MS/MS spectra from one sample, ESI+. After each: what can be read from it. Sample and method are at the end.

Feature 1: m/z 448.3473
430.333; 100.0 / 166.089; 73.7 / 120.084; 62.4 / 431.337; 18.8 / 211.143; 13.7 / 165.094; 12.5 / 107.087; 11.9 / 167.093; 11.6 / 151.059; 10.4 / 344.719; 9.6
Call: Formula candidates: C24H50NO4S+ 0.17. RT 6.5 min.

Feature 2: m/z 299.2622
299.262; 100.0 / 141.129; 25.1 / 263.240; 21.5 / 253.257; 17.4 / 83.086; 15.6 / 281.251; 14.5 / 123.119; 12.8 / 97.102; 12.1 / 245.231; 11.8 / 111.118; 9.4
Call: Neutral losses: H2O to 281.251, 2 H2O to 263.240, CH2O2 to 253.257, 3 H2O to 245.231. Small ions: 97.102 C7H13+, 83.086 C6H11+. RT 6.5 min.

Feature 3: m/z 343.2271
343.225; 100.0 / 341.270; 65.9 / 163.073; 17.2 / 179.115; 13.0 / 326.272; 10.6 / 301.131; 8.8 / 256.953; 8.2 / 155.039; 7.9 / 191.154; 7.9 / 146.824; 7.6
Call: Best ion formula, uncertain: C20H32NaO3+. A better scan would help confirm this. RT 6.5 min.

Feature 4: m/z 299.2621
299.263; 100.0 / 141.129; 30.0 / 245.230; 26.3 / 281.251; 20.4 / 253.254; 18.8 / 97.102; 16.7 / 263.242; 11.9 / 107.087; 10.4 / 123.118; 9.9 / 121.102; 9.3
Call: Neutral losses: H2O to 281.251, 2 H2O to 263.242, 3 H2O to 245.230. Small ions: 97.102 C7H13+. RT 6.5 min.

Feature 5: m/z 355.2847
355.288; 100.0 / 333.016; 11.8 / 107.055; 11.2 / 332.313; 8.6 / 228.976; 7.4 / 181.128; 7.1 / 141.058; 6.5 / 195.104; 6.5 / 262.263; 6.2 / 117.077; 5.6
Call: Best ion formula, uncertain: C21H39O4+. A better scan would help confirm this. RT 6.5 min.

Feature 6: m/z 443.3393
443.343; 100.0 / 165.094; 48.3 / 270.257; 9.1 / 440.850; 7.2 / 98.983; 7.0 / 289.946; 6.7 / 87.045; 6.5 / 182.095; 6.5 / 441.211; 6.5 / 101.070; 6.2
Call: Small ions: 101.070 C4H9N2O+, 87.045 C4H7O2+. RT 6.5 min.

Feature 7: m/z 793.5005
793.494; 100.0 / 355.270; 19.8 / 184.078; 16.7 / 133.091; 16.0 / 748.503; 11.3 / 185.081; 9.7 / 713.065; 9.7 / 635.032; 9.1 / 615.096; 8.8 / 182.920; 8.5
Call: The ion is C42H75NaO10P+. Another ion of the same compound would help confirm this. RT 6.6 min.

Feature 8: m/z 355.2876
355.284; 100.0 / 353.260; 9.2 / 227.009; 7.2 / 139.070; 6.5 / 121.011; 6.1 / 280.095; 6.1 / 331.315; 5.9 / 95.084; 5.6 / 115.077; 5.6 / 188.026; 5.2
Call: Best ion formula, uncertain: C21H39O4+. A better scan would help confirm this. RT 6.6 min.

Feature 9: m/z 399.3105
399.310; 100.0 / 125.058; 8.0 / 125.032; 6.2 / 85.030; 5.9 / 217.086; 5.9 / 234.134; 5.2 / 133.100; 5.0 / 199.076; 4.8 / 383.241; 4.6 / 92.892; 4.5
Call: Best ion formula, uncertain: C21H44NaO5+. Another ion of the same compound would help confirm this. RT 6.6 min.

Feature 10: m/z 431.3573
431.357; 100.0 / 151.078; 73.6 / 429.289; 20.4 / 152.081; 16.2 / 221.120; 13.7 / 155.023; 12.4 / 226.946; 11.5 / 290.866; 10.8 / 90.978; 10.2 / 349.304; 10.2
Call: Formula candidates: C25H51O3S+ 0.14. RT 6.6 min.

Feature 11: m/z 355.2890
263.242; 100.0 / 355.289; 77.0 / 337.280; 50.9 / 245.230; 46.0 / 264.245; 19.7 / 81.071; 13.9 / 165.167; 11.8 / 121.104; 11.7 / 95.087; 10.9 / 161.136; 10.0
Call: Neutral losses: H2O to 337.280. Small ions: 95.087 C7H11+, 81.071 C6H9+. RT 6.7 min.

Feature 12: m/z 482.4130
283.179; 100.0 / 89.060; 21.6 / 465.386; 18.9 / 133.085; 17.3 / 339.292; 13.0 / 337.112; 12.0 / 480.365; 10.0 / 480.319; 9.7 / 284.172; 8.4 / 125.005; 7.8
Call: Neutral losses: NH3 to 465.386. Small ions: 89.060 C4H9O2+. Commonly read as 89.060 (polyethylene glycol unit), though other structures fit. RT 6.7 min.

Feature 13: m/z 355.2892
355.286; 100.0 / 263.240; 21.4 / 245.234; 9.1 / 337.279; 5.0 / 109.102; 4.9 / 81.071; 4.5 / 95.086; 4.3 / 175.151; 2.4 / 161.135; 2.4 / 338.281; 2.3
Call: Neutral losses: H2O to 337.279. Small ions: 109.102 C8H13+, 95.086 C7H11+, 81.071 C6H9+. RT 6.7 min.

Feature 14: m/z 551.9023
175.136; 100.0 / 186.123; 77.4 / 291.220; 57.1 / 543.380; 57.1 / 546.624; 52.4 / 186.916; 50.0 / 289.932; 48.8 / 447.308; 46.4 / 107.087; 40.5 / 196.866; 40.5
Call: Not annotated. RT 6.8 min.

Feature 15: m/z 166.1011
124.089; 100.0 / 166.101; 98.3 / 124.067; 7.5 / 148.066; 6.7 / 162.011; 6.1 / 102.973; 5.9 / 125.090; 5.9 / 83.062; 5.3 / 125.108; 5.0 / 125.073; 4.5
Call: Neutral losses: C2H2O to 124.089. RT 7.0 min.

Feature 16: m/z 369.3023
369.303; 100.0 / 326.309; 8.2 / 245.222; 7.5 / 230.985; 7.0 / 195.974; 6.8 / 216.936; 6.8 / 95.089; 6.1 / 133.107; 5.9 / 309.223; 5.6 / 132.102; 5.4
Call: Best ion formula, uncertain: C22H41O4+. A better scan would help confirm this. RT 7.1 min.

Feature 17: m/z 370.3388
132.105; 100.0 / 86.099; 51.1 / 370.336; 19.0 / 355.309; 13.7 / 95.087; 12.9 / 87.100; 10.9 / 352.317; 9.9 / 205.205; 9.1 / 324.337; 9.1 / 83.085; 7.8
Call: Small ions: 95.087 C7H11+, 83.085 C6H11+. RT 7.4 min.

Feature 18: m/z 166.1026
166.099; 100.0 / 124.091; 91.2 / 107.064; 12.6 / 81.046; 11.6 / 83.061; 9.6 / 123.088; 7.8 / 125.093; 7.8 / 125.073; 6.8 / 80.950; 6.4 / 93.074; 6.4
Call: Unassigned. RT 7.7 min.

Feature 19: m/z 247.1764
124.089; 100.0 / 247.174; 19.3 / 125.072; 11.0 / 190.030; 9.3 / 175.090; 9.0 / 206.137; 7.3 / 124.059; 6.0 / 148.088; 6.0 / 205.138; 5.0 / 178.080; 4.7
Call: The ion at 124.089 would be the monomer if this is a proton-bound dimer. Formula candidates: C10H23N4O3+ 0.15. RT 8.1 min.

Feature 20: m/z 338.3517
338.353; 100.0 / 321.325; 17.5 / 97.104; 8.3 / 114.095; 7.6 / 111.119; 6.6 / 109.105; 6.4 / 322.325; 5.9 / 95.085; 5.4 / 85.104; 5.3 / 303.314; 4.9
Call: Neutral losses: NH3 to 321.325, H2O + NH3 to 303.314. Small ions: 95.085 C7H11+. RT 8.3 min.

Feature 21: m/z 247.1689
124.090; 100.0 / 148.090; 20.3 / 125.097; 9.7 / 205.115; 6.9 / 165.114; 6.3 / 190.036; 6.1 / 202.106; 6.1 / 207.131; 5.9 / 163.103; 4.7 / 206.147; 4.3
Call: Best ion formula, uncertain: C16H23O2+. A better scan would help confirm this. Some main peaks are unassigned, so the spectrum may be mixed. RT 8.4 min.

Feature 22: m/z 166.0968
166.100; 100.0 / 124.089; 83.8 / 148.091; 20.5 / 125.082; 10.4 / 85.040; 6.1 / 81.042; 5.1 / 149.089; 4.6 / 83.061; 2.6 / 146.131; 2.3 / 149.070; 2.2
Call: Small ions: 85.040 C3H5N2O+. Formula candidates: C8H12N3O+ 0.49. RT 8.5 min.

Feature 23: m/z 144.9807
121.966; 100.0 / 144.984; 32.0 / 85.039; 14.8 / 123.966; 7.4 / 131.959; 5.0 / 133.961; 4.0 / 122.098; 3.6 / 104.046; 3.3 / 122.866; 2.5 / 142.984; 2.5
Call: Best ion formula, uncertain: C2H7ClO3P+. A better scan would help confirm this. Some main peaks are unassigned, so the spectrum may be mixed. RT 8.6 min.

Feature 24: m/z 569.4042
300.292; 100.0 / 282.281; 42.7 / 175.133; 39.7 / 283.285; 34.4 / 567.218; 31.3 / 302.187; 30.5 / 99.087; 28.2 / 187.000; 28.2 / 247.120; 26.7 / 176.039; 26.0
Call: No annotation. RT 8.6 min.

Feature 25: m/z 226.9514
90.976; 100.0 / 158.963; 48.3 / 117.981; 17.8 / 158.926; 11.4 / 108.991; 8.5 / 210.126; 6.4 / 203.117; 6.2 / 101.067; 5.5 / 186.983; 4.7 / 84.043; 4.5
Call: Likely inorganic or metal-containing ion. RT 8.7 min.

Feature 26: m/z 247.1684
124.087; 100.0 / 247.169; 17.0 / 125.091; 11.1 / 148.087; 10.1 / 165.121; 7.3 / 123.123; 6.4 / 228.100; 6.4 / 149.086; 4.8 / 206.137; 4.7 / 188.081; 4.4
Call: Best ion formula, uncertain: C16H23O2+. RT 8.7 min.

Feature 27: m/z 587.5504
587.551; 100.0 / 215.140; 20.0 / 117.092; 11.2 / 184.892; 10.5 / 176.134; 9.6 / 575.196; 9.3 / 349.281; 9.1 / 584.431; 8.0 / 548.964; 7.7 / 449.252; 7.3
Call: Best ion formula, uncertain: C36H72N2NaO2+. Another ion of the same compound would help confirm this. RT 8.7 min.

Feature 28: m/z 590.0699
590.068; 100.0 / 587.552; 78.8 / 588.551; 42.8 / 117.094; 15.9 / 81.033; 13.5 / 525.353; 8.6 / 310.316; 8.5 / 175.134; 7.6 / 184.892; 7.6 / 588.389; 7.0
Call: Likely inorganic or metal-containing ion. RT 8.8 min.

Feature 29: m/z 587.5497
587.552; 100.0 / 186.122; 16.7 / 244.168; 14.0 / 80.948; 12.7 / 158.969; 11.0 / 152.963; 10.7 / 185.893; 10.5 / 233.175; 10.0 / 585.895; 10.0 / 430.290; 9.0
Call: Best ion formula, uncertain: C36H72N2NaO2+. Another ion of the same compound would help confirm this. RT 8.8 min.

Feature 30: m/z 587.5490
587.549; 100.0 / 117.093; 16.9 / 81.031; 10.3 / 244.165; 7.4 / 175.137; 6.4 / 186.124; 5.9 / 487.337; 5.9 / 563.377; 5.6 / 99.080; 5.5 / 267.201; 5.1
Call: Best ion formula, uncertain: C36H72N2NaO2+. Another ion of the same compound would help confirm this. RT 8.8 min.

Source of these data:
Species: Homo sapiens
Acquired on: impact
Clinical group: healthy
Time: day 18
Material: feces
Extract: ethanol-water (9:1)
Method: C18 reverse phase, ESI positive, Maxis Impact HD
Project: Malawi Legume Study
